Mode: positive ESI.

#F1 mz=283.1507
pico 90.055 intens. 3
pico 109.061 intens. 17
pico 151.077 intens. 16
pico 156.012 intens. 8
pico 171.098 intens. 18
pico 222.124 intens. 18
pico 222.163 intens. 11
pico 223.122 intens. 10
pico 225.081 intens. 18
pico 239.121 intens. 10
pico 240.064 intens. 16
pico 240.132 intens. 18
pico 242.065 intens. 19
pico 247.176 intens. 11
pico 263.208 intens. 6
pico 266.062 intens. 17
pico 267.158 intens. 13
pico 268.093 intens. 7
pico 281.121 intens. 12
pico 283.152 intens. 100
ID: Mass differences fit HCl to 247.176. Fragments with one fitting formula: 90.055 C3H8NO2+. Eluted at 4.1 min.

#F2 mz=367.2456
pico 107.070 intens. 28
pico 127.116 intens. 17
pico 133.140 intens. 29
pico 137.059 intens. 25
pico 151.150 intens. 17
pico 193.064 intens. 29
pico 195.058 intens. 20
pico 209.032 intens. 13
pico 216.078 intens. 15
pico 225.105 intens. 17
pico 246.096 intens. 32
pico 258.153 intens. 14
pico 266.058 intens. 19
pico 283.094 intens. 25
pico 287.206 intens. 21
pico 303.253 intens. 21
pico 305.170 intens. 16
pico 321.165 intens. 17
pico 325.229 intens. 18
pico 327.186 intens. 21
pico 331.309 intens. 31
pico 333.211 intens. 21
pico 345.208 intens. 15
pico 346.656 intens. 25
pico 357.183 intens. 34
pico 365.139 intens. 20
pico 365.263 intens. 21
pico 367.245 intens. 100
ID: Fragments with one fitting formula: 151.150 C11H19+, 107.070 C4H11O3+. Eluted at 5.5 min.

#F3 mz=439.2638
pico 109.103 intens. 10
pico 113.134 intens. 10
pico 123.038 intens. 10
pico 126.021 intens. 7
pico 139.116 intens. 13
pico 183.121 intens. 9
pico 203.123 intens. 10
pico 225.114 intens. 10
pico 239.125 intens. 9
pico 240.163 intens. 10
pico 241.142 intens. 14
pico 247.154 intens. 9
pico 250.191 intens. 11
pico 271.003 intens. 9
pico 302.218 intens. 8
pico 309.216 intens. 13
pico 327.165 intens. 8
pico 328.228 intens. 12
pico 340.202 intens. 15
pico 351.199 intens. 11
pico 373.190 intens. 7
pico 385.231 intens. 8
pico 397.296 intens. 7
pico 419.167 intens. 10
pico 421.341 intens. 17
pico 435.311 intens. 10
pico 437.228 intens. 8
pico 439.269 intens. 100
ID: Mass differences fit 3 H2O to 385.231. Fragments with one fitting formula: 113.134 C8H17+, 109.103 C8H13+. Eluted at 6.5 min.

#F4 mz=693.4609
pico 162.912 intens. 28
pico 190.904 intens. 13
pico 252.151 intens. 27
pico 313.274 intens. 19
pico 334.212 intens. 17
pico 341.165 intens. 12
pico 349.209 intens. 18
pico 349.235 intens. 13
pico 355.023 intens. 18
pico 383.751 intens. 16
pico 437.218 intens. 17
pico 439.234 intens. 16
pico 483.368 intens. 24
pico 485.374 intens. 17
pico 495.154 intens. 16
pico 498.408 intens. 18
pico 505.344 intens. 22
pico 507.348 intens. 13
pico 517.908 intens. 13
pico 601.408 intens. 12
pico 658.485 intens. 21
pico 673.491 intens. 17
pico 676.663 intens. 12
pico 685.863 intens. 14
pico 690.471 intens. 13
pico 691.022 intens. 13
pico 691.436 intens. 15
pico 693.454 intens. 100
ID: Best ion formula, uncertain: C37H66NaO10+. Another ion of the same compound would help confirm this. Eluted at 8.2 min.

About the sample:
Instrument: maXis
Study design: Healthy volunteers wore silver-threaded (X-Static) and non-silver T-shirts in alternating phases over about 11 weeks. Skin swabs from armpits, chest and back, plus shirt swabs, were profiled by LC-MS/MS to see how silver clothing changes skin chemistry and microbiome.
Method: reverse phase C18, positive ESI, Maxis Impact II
Run type: blank
Title: Lululemon clothes study
Accession: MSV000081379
